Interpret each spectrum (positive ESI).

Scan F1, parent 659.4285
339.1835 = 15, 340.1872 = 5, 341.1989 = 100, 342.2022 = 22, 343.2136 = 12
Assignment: Tentative composition C40H60NaO6+. This ion alone may not settle the call. It comes off at 289 s.

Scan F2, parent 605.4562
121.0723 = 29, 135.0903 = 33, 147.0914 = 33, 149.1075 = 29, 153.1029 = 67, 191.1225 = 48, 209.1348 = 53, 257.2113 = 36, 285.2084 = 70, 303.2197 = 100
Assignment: Low-mass fragments fit 149.1075 C9H13N2+. No formula scored well. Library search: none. It comes off at 328 s.

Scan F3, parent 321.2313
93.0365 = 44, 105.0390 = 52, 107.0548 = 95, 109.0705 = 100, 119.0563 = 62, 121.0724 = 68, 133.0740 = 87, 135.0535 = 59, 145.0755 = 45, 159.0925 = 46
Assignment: Low-mass fragments fit 145.0755 C9H9N2+. No formula scored well. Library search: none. It comes off at 258 s.

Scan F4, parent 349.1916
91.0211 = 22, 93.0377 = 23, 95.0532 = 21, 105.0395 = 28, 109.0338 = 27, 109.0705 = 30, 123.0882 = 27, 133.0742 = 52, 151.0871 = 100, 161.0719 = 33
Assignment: Low-mass fragments fit 151.0871 C8H11N2O+. No formula scored well. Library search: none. It comes off at 263 s.

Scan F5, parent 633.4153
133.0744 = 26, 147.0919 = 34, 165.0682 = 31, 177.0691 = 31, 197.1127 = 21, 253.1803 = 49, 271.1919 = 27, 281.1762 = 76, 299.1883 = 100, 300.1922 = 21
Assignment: Tentative composition C40H57O6+. This ion alone may not settle the call. Much of the strong signal is not assigned to this ion. It comes off at 273 s.

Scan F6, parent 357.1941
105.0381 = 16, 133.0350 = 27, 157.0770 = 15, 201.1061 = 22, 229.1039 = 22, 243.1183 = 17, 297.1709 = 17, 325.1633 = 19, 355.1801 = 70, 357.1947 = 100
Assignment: No formula scored well. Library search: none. It comes off at 268 s.

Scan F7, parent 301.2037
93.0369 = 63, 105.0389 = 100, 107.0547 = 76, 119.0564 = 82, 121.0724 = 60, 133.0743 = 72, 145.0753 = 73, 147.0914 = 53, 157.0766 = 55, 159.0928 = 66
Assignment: Low-mass fragments fit 157.0766 C10H9N2+. No formula scored well. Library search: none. It comes off at 294 s.

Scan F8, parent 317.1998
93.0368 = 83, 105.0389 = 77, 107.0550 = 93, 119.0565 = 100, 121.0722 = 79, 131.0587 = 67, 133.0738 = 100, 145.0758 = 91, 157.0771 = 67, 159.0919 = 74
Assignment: Low-mass fragments fit 145.0758 C9H9N2+. No formula scored well. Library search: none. It comes off at 331 s.

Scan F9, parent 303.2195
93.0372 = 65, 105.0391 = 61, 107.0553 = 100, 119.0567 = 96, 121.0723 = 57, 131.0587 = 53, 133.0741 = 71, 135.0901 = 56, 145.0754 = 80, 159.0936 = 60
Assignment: No formula scored well. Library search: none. It comes off at 265 s.

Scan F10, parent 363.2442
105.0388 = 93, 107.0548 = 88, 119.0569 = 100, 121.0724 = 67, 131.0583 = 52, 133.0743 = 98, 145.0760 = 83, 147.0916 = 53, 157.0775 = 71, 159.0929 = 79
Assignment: Low-mass fragments fit 145.0760 C9H9N2+. No formula scored well. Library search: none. It comes off at 297 s.

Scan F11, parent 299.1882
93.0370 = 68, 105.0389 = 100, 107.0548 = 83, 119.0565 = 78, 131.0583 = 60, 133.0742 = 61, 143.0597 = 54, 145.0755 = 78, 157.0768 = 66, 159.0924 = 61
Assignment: No formula scored well. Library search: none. It comes off at 293 s.

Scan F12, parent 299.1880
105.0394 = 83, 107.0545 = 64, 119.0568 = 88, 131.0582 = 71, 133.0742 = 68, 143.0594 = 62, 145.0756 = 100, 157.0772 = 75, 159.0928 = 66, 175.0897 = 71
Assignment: Low-mass fragments fit 145.0756 C9H9N2+. No formula scored well. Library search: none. It comes off at 267 s.

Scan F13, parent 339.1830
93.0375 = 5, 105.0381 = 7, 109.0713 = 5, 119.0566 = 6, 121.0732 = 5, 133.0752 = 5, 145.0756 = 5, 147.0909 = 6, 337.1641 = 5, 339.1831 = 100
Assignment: Low-mass fragments fit 145.0756 C9H9N2+. No formula scored well. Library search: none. It comes off at 272 s.

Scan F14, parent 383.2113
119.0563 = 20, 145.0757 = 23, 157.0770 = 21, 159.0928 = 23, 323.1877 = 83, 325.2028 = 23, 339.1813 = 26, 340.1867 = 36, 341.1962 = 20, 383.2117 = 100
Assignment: Low-mass fragments fit 145.0757 C9H9N2+. No formula scored well. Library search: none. It comes off at 271 s.

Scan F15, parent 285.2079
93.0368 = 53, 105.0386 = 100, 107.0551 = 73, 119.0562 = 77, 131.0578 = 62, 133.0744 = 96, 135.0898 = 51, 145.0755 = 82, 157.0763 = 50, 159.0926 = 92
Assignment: Low-mass fragments fit 157.0763 C10H9N2+, 145.0755 C9H9N2+. No formula scored well. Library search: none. It comes off at 279 s.

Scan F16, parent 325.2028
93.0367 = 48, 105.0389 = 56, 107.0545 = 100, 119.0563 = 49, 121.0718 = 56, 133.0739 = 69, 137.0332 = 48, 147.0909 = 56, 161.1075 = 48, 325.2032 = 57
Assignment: Low-mass fragments fit 161.1075 C10H13N2+. No formula scored well. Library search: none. It comes off at 277 s.

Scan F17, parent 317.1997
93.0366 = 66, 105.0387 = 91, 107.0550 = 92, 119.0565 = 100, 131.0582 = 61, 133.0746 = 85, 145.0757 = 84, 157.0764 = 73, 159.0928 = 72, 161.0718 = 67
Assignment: Low-mass fragments fit 157.0764 C10H9N2+, 145.0757 C9H9N2+. No formula scored well. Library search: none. It comes off at 294 s.

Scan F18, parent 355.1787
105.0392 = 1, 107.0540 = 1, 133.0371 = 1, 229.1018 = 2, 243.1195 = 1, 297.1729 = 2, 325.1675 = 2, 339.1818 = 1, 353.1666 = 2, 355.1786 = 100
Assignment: Losses from the precursor: CH2O to 325.1675. No formula scored well. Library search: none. It comes off at 261 s.

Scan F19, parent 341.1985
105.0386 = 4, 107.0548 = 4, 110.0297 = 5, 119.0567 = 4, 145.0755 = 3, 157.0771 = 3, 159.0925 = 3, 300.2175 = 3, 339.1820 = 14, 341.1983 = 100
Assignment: Low-mass fragments fit 145.0755 C9H9N2+. No formula scored well. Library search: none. It comes off at 293 s.

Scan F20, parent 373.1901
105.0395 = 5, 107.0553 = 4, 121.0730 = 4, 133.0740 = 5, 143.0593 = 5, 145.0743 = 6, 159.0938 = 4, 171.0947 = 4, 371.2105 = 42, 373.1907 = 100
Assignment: No formula scored well. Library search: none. It comes off at 285 s.

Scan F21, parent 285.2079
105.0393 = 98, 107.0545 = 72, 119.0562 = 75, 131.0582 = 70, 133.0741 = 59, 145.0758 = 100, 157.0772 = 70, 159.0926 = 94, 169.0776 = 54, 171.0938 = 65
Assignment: Low-mass fragments fit 145.0758 C9H9N2+. No formula scored well. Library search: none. It comes off at 257 s.

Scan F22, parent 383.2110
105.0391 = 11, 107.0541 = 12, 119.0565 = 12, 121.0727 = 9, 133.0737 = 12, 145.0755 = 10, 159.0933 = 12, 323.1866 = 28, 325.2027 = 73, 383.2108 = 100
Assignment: Low-mass fragments fit 145.0755 C9H9N2+. No formula scored well. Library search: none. It comes off at 294 s.

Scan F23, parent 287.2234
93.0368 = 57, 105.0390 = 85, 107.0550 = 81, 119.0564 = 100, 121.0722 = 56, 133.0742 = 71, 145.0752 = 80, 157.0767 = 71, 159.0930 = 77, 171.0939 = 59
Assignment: No formula scored well. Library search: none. It comes off at 294 s.

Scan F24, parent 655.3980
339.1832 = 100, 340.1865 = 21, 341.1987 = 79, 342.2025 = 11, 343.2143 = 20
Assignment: Tentative composition C40H56NaO6+. It comes off at 267 s.

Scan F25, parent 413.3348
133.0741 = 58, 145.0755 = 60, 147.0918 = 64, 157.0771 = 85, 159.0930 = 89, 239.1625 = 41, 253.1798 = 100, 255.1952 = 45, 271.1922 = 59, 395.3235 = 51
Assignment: Losses from the precursor: H2O to 395.3235. Low-mass fragments fit 145.0755 C9H9N2+. No formula scored well. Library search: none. It comes off at 259 s.

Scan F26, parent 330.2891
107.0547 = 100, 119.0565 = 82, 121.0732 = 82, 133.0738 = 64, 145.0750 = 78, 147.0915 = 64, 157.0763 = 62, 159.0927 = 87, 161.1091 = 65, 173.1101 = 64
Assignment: No formula scored well. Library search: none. It comes off at 312 s.

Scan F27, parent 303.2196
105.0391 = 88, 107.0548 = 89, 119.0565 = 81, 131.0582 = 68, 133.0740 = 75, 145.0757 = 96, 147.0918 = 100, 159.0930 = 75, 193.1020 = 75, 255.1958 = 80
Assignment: No formula scored well. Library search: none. It comes off at 299 s.

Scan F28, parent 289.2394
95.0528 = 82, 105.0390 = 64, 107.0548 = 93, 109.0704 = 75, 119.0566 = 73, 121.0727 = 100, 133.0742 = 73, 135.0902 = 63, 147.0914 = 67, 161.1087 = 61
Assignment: No formula scored well. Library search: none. It comes off at 312 s.

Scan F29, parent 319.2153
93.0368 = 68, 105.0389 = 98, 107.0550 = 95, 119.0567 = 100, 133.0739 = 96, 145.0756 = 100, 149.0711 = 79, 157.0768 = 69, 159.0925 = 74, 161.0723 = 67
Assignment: Low-mass fragments fit 145.0756 C9H9N2+. No formula scored well. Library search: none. It comes off at 289 s.

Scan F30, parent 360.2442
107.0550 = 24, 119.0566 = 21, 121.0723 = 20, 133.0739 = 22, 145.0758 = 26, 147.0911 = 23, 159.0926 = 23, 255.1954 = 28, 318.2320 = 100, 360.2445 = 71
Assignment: Losses from the precursor: C2H2O to 318.2320. Low-mass fragments fit 145.0758 C9H9N2+. No formula scored well. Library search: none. It comes off at 301 s.

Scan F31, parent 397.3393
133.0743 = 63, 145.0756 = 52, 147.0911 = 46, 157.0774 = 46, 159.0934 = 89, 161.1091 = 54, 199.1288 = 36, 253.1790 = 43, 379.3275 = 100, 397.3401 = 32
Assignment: Losses from the precursor: H2O to 379.3275. Low-mass fragments fit 145.0756 C9H9N2+. No formula scored well. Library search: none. It comes off at 332 s.

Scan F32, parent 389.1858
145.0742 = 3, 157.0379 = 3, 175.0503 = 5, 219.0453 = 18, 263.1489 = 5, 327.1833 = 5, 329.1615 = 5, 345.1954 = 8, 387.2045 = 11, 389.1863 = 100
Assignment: Losses from the precursor: CO2 to 345.1954. No formula scored well. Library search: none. It comes off at 263 s.

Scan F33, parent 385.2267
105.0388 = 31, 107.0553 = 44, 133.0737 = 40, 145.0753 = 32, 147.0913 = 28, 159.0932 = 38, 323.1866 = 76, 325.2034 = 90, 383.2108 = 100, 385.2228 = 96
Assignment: No formula scored well. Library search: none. It comes off at 288 s.

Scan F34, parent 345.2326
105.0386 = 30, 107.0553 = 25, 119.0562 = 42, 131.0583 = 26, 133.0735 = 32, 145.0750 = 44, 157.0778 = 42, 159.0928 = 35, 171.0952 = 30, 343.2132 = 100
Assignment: No formula scored well. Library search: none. It comes off at 297 s.

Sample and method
Sample origin: Sarcophyton glaucum
Instrument: maXis
Latitude and longitude as deposited: 7.27 N, 134.53 E
Extract: dichloromethane-methanol (1:1)
Setting: Short Drop-Off
Method: C18 reverse phase, ESI positive, maXis
Material: soft coral crude extract
Strain: S. glaucum clade F
Dataset: Sarcophyton coral samples from Palau
Keywords: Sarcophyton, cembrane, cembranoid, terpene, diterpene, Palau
